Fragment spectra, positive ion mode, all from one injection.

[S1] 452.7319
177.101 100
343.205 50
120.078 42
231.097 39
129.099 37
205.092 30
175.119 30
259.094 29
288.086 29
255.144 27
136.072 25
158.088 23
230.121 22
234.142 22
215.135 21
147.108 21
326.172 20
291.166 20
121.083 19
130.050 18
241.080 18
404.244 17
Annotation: By mass alone: 130.050 C5H8NO3+. Elutes at 2.2 min.

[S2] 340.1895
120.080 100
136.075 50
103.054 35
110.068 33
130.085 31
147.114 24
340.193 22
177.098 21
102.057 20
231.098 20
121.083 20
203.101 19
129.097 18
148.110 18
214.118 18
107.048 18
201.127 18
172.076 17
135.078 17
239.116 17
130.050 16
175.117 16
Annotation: Fragments: 201.127 C14H17O+, 136.075 C8H10NO+, 107.048 C7H7O+, 103.054 C8H7+. Ion formula probably C21H26NO3+. Some main peaks are unassigned, so the spectrum may be mixed. Elutes at 2.0 min.

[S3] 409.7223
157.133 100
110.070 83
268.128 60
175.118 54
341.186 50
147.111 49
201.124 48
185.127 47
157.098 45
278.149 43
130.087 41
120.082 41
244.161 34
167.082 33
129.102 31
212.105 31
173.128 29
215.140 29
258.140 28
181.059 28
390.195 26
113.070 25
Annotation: By mass alone: 157.133 C8H17N2O+, 147.111 C6H15N2O2+, 130.087 C6H12NO2+. Elutes at 2.5 min.

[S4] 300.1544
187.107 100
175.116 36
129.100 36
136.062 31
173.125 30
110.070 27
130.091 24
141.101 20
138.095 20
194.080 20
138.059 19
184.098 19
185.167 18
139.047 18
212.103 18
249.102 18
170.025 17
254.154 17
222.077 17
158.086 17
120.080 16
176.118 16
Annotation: Ion formula probably C13H22N3O5+. The call may need more than this one scan. Elutes at 0.9 min.

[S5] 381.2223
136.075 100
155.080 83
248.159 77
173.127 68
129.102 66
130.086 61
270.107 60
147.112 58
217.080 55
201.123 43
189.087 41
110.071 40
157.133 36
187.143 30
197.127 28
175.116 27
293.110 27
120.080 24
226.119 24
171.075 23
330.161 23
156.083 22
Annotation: By mass alone: 147.112 C6H15N2O2+, 130.086 C6H12NO2+. Elutes at 2.6 min.

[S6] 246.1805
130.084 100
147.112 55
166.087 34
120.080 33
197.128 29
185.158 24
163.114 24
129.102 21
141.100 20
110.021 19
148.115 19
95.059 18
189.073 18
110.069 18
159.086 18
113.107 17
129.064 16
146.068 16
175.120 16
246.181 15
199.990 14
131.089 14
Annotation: By mass alone: 113.107 C6H13N2+. Elutes at 0.6 min.

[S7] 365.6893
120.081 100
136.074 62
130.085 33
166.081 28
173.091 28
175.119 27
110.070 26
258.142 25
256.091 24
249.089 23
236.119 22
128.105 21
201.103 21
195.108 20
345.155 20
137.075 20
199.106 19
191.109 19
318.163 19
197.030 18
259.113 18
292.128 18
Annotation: By mass alone: 110.070 C5H8N3+. Possible markers: 110.070 (histidine immonium). Elutes at 1.7 min.

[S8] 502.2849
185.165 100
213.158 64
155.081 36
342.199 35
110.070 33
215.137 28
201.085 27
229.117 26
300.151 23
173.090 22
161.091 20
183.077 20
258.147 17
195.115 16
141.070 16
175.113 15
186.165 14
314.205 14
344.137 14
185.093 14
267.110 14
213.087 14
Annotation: By mass alone: 161.091 C6H13N2O3+, 141.070 C11H9+, 110.070 C5H8N3+. Possible markers: 110.070 (histidine immonium). Elutes at 1.5 min.

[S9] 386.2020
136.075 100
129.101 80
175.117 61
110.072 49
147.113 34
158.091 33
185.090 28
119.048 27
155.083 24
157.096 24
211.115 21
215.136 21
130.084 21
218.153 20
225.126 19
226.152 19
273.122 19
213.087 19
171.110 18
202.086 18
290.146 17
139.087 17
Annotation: By mass alone: 158.091 C6H12N3O2+, 139.087 C7H11N2O+. Elutes at 2.6 min.

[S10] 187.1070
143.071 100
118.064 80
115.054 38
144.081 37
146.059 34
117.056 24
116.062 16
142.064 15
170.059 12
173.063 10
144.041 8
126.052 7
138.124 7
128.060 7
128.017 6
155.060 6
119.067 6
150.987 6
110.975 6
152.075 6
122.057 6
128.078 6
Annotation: No annotation. Elutes at 0.9 min.

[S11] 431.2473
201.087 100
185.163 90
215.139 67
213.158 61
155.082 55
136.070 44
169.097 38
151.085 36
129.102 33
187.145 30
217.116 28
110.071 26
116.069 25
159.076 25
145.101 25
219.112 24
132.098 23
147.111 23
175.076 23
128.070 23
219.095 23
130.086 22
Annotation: By mass alone: 145.101 C11H13+, 130.086 C6H12NO2+. Elutes at 1.5 min.

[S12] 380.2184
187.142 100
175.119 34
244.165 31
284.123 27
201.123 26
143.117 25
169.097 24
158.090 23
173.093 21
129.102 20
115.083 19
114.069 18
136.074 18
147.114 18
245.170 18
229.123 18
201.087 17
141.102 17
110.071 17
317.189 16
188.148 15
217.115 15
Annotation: By mass alone: 141.102 C7H13N2O+. Elutes at 1.9 min.

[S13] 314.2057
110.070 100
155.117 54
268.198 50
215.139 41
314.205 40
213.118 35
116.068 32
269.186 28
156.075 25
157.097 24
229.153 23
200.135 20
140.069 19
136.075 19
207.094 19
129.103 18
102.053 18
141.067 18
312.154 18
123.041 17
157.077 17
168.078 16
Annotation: Ion formula probably C15H28N3O4+. The call may need more than this one scan. Elutes at 1.1 min.

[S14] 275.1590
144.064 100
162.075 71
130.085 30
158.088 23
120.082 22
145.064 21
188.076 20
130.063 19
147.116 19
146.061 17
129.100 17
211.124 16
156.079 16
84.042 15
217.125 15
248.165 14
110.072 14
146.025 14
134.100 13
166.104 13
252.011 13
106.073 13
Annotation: Tentative formulas, best first: C12H23N2O5+ 0.10. By mass alone: 147.116 C11H15+, 144.064 C6H10NO3+. Elutes at 1.5 min.

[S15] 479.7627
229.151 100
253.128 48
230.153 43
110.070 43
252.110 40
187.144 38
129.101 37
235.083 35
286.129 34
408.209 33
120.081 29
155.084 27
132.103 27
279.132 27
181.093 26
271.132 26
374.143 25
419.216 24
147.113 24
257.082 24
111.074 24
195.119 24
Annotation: By mass alone: 110.070 C5H8N3+. Possible markers: 110.070 (histidine immonium). Elutes at 1.6 min.

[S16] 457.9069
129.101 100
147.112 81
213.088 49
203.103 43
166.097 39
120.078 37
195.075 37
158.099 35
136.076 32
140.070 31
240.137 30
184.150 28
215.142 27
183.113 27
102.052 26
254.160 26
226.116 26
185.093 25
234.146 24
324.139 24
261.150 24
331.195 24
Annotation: By mass alone: 147.112 C6H15N2O2+, 136.076 C8H10NO+. Possible markers: 136.076 (tyrosine immonium). Elutes at 1.4 min.

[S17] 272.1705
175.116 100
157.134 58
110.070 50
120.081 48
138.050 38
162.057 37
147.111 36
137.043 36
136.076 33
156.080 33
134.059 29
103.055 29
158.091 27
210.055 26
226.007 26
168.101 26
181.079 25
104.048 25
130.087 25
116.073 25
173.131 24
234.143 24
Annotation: By mass alone: 147.111 C6H15N2O2+, 104.048 C7H6N+. Elutes at 0.7 min.

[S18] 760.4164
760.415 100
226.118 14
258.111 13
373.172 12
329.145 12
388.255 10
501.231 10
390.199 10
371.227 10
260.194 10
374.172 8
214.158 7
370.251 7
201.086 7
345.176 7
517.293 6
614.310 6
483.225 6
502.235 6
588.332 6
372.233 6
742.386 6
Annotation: Not annotated. Elutes at 0.6 min.

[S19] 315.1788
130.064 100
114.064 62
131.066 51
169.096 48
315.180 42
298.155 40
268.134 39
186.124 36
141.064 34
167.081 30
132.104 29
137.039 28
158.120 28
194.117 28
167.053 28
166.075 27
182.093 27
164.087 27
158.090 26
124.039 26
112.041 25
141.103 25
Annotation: By mass alone: 141.103 C7H13N2O+, 130.064 C9H8N+. Possible markers: 130.064 (indole methylene). Elutes at 0.7 min.

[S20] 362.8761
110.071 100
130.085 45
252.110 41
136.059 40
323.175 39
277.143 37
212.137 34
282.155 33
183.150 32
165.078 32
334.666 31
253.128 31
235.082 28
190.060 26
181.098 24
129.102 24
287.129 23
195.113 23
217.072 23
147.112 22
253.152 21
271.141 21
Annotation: By mass alone: 147.112 C6H15N2O2+. Elutes at 0.5 min.

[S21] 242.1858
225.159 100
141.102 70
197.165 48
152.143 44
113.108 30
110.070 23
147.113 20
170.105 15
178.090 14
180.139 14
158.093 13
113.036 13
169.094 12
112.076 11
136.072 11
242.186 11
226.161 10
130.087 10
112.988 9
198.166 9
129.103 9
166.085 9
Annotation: Likely formula C12H23N3O2 ([M+H]+, ion C12H24N3O2+). Elutes at 0.6 min.
Possible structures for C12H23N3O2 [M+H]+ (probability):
- 3-(4-aminobutyl)-6-(2-methylpropyl)piperazine-2,5-dione, CC(C)CC1NC(=O)C(CCCCN)NC1=O, p=25%
- 3-(4-aminobutyl)-6-[(2S)-butan-2-yl]piperazine-2,5-dione, CCC(C)C1NC(=O)C(CCCCN)NC1=O (in silico), p=6%
- other, p=69%

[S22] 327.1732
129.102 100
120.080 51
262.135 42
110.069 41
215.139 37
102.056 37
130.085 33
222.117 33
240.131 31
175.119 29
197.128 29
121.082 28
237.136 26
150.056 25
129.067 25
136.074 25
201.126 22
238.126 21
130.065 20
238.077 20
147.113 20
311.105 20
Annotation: Tentative formulas, best first: C16H27N2O3S+ 0.14. Elutes at 2.3 min.

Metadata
Organism or sample type: Mus musculus
Acquired on: maXis
Preparation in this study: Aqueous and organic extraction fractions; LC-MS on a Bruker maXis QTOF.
Extract: aqueous
Data set: Mouse dataset
Keywords: Mouse
